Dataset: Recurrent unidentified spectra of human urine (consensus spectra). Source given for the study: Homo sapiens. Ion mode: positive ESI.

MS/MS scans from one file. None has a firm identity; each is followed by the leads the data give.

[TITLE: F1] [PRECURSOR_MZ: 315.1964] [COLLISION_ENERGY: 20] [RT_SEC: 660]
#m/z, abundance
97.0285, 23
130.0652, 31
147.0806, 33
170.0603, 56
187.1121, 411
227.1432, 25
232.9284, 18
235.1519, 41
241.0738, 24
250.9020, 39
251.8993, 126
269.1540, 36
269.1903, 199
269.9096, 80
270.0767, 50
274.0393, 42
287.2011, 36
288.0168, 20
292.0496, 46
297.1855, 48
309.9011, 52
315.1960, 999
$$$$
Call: [M+H]+ of C20H26O3; a weak lead is CC(C)c1ccc2c(c1)C(=O)CC1C(C)(C(=O)O)CCCC21C or something close to it. Likely class: Prenol lipids. Estimated probability 0.67.
Chance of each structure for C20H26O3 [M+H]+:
  CC(C)c1ccc2c(c1)C(=O)CC1C(C)(C(=O)O)CCCC21C 0.45
  CC(C)c1ccc2c(c1)C(=O)CC1C(C)(OC=O)CCCC21C 0.05
  12-Oxograndiflorenic acid, C=C1CC23CCC4C(C)(C(=O)O)CCCC4(C)C2=CC(=O)C1C3 0.03
  CC(C)c1ccc2c(c1)C(=O)CC1(C)C(C(=O)O)CCCC21C 0.03
  C=CCOc1ccc2c(c1)C1(C)CCCC(C)(C(=O)O)C1CC2 0.03
  not listed 0.41

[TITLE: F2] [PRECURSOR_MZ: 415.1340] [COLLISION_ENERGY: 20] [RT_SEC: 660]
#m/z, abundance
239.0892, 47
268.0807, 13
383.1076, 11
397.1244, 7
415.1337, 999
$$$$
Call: [M+Na]+ of C16H20N6O6; best candidate, uncertain: COC(=O)NC(C(=O)OC)C(O)Cc1c(C)nc2n(C)c3nc[nH]c3c(=O)n12. Another ion of the same compound would help confirm this. Estimated probability 0.61.

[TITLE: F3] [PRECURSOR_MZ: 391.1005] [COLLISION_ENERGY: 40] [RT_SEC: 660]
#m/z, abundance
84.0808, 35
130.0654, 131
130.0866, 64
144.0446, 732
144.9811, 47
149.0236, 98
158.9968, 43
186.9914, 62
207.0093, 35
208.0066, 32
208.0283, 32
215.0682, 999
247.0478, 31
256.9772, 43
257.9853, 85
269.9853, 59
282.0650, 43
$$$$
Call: Ion formula probably C17H20NaO9+. A better scan would help confirm this. Estimated probability 0.83.

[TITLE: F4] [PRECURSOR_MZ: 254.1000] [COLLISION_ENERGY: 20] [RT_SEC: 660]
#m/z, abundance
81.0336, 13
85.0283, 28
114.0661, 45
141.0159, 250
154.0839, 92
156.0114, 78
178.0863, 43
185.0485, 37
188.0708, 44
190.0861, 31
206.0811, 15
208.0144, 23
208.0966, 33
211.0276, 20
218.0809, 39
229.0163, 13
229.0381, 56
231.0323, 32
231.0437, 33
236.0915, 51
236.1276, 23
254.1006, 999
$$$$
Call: Likely formula C10H17NO5 ([M+Na]+, ion C10H17NNaO5+).

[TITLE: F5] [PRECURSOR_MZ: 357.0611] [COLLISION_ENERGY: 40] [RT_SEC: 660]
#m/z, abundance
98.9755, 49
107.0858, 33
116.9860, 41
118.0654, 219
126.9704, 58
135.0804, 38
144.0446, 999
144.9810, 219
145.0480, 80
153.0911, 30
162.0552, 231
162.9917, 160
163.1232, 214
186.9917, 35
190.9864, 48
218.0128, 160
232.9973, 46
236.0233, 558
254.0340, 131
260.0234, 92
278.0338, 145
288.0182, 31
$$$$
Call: Likely formula C11H20N2O5S3 ([M+H]+, ion C11H21N2O5S3+). Likely class: Carboxylic acids and derivatives. A better scan would help confirm this. Estimated probability 0.90.
Chance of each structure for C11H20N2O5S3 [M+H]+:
  CC(=O)NC(CSC(=S)NCCCCS(C)(=O)=O)C(=O)O (in silico) 0.13
  not listed 0.87

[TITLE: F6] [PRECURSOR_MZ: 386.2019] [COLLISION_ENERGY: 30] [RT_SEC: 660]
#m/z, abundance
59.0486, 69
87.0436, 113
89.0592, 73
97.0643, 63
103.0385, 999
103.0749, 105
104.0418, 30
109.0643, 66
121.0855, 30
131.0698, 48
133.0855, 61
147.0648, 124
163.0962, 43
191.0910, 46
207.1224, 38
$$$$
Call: [M+NH4]+ of C15H28O10, probably COC(=O)COCCOCCOCCOCCOCCOCC(=O)O. Likely class: Carboxylic acids and derivatives. Estimated probability 0.71.
Chance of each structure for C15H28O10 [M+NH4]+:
  COC(=O)COCCOCCOCCOCCOCCOCC(=O)O 0.71
  not listed 0.29

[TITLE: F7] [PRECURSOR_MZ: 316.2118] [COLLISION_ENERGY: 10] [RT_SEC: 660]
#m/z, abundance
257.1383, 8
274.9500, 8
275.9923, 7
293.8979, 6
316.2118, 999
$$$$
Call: Composition C16H30NO5+; not identified further. A better scan would help confirm this.

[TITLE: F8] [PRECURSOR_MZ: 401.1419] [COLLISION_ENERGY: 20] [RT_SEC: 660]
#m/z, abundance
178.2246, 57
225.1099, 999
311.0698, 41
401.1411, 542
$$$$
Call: Ion formula probably C16H26NaO10+. Estimated probability 0.74.

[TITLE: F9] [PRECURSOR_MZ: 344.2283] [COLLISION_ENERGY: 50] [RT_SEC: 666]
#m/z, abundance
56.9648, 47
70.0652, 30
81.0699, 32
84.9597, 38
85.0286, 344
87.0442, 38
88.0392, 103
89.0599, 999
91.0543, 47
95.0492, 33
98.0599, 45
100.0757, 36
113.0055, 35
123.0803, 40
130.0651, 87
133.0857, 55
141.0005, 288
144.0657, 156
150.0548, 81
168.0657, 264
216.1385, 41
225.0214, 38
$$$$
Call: Main product ions: 168.0657 C8H10NO3+, 150.0548 C8H8NO2+, 89.0599 C4H9O2+, 85.0286 C4H5O2+. Ion formula probably C14H34NO8+. Estimated probability 0.90.

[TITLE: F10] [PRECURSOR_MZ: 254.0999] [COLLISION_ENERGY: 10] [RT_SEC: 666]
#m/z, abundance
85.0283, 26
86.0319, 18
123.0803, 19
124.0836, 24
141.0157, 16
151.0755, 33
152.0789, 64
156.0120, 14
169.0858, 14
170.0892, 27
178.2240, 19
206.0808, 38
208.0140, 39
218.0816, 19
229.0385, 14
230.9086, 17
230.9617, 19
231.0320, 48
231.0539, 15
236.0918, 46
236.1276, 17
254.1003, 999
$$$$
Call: Composition C10H17NNaO5+; not identified further. A better scan would help confirm this.

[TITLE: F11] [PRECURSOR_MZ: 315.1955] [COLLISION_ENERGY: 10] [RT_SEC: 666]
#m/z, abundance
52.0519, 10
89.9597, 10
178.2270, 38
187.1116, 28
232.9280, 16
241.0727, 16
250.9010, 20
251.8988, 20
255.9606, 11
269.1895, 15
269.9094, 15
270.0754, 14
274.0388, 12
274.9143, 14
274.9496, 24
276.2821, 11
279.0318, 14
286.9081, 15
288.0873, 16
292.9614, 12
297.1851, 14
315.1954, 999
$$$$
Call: Composition C20H27O3+; not identified further. A better scan would help confirm this.

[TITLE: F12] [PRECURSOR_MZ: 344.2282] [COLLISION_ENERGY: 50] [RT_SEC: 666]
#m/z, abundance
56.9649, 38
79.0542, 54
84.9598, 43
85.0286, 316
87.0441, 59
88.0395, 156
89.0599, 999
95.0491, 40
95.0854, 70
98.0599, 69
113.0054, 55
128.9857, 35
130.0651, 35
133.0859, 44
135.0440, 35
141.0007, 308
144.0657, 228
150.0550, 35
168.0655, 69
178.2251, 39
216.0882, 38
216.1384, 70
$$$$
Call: Ion formula probably C14H34NO8+. Estimated probability 0.90.

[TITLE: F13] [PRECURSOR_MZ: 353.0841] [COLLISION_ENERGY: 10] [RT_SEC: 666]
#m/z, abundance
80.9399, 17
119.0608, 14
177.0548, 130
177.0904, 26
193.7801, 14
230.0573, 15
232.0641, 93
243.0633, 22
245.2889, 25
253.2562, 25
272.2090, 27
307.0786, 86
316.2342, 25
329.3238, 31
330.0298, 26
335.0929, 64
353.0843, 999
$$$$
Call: Precursor loses CH2O2 to 307.0786. Low-mass fragments fit 119.0608 C7H7N2+.

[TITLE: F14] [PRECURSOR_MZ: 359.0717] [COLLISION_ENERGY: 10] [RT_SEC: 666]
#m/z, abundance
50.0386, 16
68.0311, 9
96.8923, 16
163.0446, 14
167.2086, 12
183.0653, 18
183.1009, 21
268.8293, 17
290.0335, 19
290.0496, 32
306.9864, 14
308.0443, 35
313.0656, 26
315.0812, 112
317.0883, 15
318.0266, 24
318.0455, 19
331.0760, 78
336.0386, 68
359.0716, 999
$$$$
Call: Precursor loses CO to 331.0760, CO2 to 315.0812, CH2O2 to 313.0656.

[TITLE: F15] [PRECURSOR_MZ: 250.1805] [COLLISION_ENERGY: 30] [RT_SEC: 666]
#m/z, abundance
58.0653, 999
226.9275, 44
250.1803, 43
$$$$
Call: [M+H]+ of C15H23NO2, probably N,O-Desmethyltramadol, CN(C)CC1CCCCC1(O)c1cccc(O)c1. Estimated probability 0.70.
Chance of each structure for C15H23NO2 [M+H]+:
  N,O-Desmethyltramadol, CN(C)CC1CCCCC1(O)c1cccc(O)c1 0.70
  not listed 0.30
